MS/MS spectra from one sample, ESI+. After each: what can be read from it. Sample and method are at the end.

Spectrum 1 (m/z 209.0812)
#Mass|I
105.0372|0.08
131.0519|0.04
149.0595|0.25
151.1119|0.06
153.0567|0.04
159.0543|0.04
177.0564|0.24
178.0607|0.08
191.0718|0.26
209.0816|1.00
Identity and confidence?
Composition C11H13O4+; not identified further. Observed at 175 s.

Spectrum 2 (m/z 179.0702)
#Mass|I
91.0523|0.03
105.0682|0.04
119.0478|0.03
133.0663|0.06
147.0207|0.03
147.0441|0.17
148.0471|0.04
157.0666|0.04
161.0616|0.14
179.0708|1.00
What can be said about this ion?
Composition C10H11O3+; not identified further. This scan alone may not settle the call. Observed at 172 s.

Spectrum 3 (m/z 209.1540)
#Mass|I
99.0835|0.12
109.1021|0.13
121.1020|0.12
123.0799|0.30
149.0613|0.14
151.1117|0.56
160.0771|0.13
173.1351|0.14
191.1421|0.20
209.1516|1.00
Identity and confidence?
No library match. Candidate ion formulas, none certain: C13H21O2+ 0.46. Fragments with one fitting formula: 151.1117 C10H15O+. Observed at 170 s.

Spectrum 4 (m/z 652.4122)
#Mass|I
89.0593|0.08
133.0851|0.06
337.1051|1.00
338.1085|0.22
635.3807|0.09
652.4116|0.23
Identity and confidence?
Ion formula probably C28H62NO15+. This scan alone may not settle the call. Observed at 173 s.

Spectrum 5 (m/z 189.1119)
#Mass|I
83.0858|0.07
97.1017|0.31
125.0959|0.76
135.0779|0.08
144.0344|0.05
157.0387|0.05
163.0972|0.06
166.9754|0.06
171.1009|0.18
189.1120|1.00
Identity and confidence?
[M+H]+ of C9H16O4; best candidate, uncertain: Azelaic acid, O=C(O)CCCCCCCC(=O)O. Likely class: Fatty Acyls. This scan alone may not settle the call. Estimated probability 0.64. Observed at 178 s.
Candidates for C9H16O4 [M+H]+, with the chance of each: Azelaic acid, O=C(O)CCCCCCCC(=O)O (64%) | none of these (36%)
Peak formulas, by exact mass: 189.1120 = C9H17O4+ (precursor) | 171.1009 = C9H15O3+ (loss of H2O) | 163.0972 = C7H15O4+ (loss of C2H2) | 125.0959 = C8H13O+ (loss of CH2O2 + H2O) | 97.1017 = C7H13+ (loss of C2H4O4) | 83.0858 = C6H11+

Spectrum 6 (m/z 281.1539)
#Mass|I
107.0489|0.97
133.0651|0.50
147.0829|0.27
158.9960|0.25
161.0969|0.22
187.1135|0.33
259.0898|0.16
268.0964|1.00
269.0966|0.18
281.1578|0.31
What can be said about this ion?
Composition C19H21O2+; not identified further. This scan alone may not settle the call. Observed at 181 s.

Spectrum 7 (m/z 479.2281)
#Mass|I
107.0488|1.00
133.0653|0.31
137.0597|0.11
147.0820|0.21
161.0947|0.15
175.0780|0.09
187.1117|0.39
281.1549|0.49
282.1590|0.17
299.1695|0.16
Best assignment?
C25H35O9+; most likely C25H34O9 as [M+H]+. No structure assigned. This scan alone may not settle the call. Estimated probability 0.76. Observed at 181 s.
Candidates for C25H34O9 [M+H]+, with the chance of each: OCC1OC(OC(CCc2ccc(O)cc2)CC(O)CCc2ccc(O)cc2)C(O)C(O)C1O (31%) | OCC1OC(OC(CCc2ccc(O)cc2)C(O)CCCc2ccc(O)cc2)C(O)C(O)C1O (4%) | OCC1OC(OC(CCCCc2ccc(O)c(O)c2)CCc2ccc(O)cc2)C(O)C(O)C1O (3%) | none of these (62%)
Peak formulas, by exact mass: 299.1695 = C12H27O8+ | 187.1117 = C13H15O+ | 137.0597 = C8H9O2+ | 133.0653 = C9H9O+ | 107.0488 = C7H7O+

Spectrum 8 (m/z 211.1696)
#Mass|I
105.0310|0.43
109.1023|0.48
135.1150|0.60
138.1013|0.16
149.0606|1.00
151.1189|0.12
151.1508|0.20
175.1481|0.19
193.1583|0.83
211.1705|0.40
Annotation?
Composition C13H23O2+; not identified further. This scan alone may not settle the call. Some main peaks are unassigned, so the spectrum may be mixed. Observed at 179 s.

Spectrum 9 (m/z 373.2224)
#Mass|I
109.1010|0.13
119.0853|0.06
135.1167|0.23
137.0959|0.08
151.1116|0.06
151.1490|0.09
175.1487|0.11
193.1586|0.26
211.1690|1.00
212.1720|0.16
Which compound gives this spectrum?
[M+H]+ of C19H32O7; a weak lead is CC1=C(CCC(C)OC2OC(CO)C(O)C(O)C2O)C(C)(C)CC(=O)C1 or something close to it. Estimated probability 0.55. Observed at 179 s.
Candidates for C19H32O7 [M+H]+, with the chance of each: CC1=C(CCC(C)OC2OC(CO)C(O)C(O)C2O)C(C)(C)CC(=O)C1 (55%) | none of these (45%)
Peak formulas, by exact mass: 211.1690 = C13H23O2+ | 193.1586 = C13H21O+ | 175.1487 = C13H19+ | 151.1490 = C11H19+ | 151.1116 = C10H15O+ | 137.0959 = C9H13O+ | 135.1167 = C10H15+ | 119.0853 = C9H11+ | 109.1010 = C8H13+

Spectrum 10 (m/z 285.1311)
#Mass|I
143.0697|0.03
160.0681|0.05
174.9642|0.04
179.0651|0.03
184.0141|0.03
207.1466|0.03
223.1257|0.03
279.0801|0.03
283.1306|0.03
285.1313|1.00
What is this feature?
Composition C12H22NaO6+; not identified further. This ion alone may not settle the call. Observed at 172 s.

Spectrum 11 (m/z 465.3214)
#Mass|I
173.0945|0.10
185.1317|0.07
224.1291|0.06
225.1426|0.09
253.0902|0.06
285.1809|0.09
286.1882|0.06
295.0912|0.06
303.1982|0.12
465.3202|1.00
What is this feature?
Ion formula probably C27H45O6+. This scan alone may not settle the call. Observed at 183 s.

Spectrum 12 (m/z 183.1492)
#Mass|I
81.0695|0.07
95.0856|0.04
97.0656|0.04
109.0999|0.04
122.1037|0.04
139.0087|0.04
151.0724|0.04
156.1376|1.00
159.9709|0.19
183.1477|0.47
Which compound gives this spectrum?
C10H19N2O+; most likely C10H18N2O as [M+H]+. No structure assigned. This scan alone may not settle the call. Estimated probability 0.90. Observed at 185 s.
Peak formulas, by exact mass: 183.1477 = C10H19N2O+ (precursor) | 156.1376 = C9H18NO+ (loss of HCN) | 97.0656 = C6H9O+ (loss of C4H10N2) | 81.0695 = C6H9+

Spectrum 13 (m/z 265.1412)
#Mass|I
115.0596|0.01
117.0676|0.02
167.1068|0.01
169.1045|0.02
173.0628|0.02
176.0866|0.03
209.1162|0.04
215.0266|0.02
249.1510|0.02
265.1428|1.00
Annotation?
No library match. No formula scored well. Fragments with one fitting formula: 167.1068 C10H15O2+. Observed at 180 s.

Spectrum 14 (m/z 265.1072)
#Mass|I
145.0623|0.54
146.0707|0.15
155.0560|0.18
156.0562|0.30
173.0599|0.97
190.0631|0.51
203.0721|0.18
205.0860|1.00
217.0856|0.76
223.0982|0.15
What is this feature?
Composition C14H17O5+; not identified further. This scan alone may not settle the call. Estimated probability 0.95. Observed at 175 s.
Peak formulas, by exact mass: 217.0856 = C13H13O3+ (loss of CH4O2) | 205.0860 = C12H13O3+ (loss of C2H4O2) | 190.0631 = C11H10O3+• | 173.0599 = C11H9O2+ (loss of C3H8O3) | 156.0562 = C11H8O+•

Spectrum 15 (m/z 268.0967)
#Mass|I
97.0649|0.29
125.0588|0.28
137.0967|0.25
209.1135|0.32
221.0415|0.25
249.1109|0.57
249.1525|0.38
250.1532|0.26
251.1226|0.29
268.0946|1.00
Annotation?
Ion formula probably C16H14NO3+. This scan alone may not settle the call. Observed at 181 s.

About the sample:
Species: Homo sapiens
Acquired on: maXis
Study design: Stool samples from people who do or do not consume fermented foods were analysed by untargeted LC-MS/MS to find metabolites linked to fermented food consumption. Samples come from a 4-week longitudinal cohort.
Sample: material: feces
Data set: Danone fermentation study
Accession: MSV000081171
